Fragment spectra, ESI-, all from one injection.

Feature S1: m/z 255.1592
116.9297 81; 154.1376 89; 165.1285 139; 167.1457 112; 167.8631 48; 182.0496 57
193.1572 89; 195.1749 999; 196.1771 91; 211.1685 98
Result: Best ion formula, uncertain: C14H23O4-. This scan alone may not settle the call. RT 7.7 min. Energy setting: 15.
Fragment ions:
- 165.1285 C11H17O- (loss of C3H6O3)
- 167.1457 C11H19O- (loss of C3H4O3)

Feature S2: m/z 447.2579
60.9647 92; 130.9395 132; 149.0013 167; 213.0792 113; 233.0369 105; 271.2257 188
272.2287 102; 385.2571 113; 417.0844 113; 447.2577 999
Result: Losses from the precursor: C6H8O6 to 271.2257. Formula: undetermined. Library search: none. The spectrum may be mixed. RT 7.7 min. Energy setting: 15.

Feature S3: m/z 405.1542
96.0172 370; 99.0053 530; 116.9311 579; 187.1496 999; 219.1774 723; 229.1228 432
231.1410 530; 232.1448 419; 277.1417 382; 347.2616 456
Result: Best ion formula, uncertain: C19H24F3O6-. Another ion of the same compound would help confirm this. Much of the strong signal is not assigned to this ion. RT 7.7 min. Energy setting: 15.

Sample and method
Instrument: Waters SYNAPT G2-S
